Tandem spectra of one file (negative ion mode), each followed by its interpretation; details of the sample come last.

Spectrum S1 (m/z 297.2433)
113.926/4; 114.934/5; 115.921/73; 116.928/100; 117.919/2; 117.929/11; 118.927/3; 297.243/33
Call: Tentative composition C18H33O3-. Much of the strong signal is not assigned to this ion.

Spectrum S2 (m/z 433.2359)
78.959/17 <O3P->; 152.996/100 <C3H6O5P->; 433.236/88 <C21H38O7P- (precursor)>
Call: Tentatively the lipid LPA 18:2 (C21H39O7P, [M-H]-). Confidence 0.85.

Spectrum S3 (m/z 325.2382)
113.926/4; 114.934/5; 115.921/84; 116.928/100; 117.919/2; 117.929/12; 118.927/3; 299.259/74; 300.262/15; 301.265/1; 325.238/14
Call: Tentative composition C19H33O4-. Much of the strong signal is not assigned to this ion.

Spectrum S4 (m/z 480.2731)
152.996/10 <C3H6O5P->; 255.233/100 <C16H31O2->; 480.272/95 <C22H43NO8P- (precursor)>
Call: C22H43NO8P-; most likely C22H44NO8P as [M-H]-. No structure assigned. Class: Glycerophospholipids. Confidence 0.98.
Ranked candidates for C22H44NO8P [M-H]-: CCCCCCCCCCCCCCCC(=O)OCC(O)COP(=O)(O)OCCNC=O (in silico) (0.10); CCCCCCCCCCCCCCCC(=O)OCC(COP(=O)(O)OCCN)OC=O (in silico) (0.07); none of these (0.83)

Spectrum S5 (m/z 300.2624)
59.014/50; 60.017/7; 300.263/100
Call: C18H35O3-; most likely C18H36O3 as [M-H]-. No structure assigned. What was isolated is the M+1 isotope of that ion. Confidence 0.83.

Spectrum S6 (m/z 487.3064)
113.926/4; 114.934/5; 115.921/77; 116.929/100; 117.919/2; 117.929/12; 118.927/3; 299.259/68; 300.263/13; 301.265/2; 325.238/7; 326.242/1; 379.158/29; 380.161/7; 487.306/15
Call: Ion formula C29H43O6-; adduct and structure open. A better scan would help confirm this. Much of the strong signal is not assigned to this ion.

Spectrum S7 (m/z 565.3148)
78.959/99 <O3P->; 111.082/3; 152.996/15 <C3H6O5P->; 173.082/7 <C8H13O4->; 255.233/24 <C16H31O2->; 391.225/4 <C19H36O6P- loss of C8H14O4>; 565.315/100 <C27H50O10P- (precursor)>
Call: Tentatively the lipid PA 24:1;O2 (C27H51O10P, [M-H]-). Confidence 0.93.

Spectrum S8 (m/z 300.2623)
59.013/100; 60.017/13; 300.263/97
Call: C18H35O3-; most likely C18H36O3 as [M-H]-. No structure assigned. What was isolated is the M+1 isotope of that ion. Confidence 0.83.

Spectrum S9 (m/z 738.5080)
78.959/4; 279.233/100 <C18H31O2->; 738.511/50 <C41H73NO8P- (precursor)>
Call: C41H73NO8P-; most likely C41H74NO8P as [M-H]-. No structure assigned. Class: Glycerophospholipids. Confidence 0.97.

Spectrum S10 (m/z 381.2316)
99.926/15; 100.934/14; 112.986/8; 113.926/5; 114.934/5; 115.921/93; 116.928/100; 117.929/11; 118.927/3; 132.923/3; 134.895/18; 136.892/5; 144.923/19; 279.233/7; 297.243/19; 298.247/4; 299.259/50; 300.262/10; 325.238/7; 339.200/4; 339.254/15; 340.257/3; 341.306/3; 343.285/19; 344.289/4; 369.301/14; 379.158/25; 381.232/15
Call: Tentative composition C18H37O6S-. A better scan would help confirm this. Much of the strong signal is not assigned to this ion.

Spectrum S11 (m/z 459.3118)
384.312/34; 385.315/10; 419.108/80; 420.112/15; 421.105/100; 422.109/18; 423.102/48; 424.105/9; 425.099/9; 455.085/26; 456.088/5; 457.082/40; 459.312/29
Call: Ion formula C28H43O5-; adduct and structure open. A better scan would help confirm this. Much of the strong signal is not assigned to this ion.

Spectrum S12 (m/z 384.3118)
74.025/100 <C2H4NO2->; 294.280/12 <C19H36NO- loss of C3H6O3>; 322.275/14 <C20H36NO2- loss of C2H6O2>; 340.286/67 <C20H38NO3- loss of C2H4O>; 384.312/68 <C22H42NO4- (precursor)>
Call: [M-H]- of C22H43NO4; probably 3-hydroxy-2-(octadecanoylamino)butanoic acid, CCCCCCCCCCCCCCCCCC(=O)NC(C(=O)O)C(C)O or a near isomer. Class: Carboxylic acids and derivatives. Confidence 0.83.
Ranked candidates for C22H43NO4 [M-H]-: 3-hydroxy-2-(octadecanoylamino)butanoic acid, CCCCCCCCCCCCCCCCCC(=O)NC(C(=O)O)C(C)O (0.83); none of these (0.17)

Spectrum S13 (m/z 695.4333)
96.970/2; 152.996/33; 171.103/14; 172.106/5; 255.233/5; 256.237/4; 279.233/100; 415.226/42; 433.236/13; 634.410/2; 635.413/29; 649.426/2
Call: Tentatively the lipid PC 25:1;O (C33H64NO9P, [M+HCOO]-). What was isolated is the M+1 isotope of that ion. Confidence 0.54.

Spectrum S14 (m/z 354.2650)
84.045/100 <C4H6NO->; 116.072/42 <C5H10NO2->; 310.312/5; 354.264/57 <C20H36NO4- (precursor)>
Call: Tentative composition C20H36NO4-. Confidence 0.81.

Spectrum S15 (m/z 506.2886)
152.996/10 <C3H6O5P->; 281.249/94 <C18H33O2->; 506.289/100 <C24H45NO8P- (precursor)>
Call: C24H45NO8P-; most likely C24H46NO8P as [M-H]-. No structure assigned. Class: Glycerophospholipids. Confidence 0.98.
Ranked candidates for C24H46NO8P [M-H]-: CCCCCCCCC=CCCCCCCCC(=O)OCC(O)COP(=O)(O)OCCNC=O (in silico) (0.13); CCCCCCCCC=CCCCCCCCC(=O)OCC(C)OP(=O)(O)OCC(N)C(=O)O (0.06); none of these (0.81)
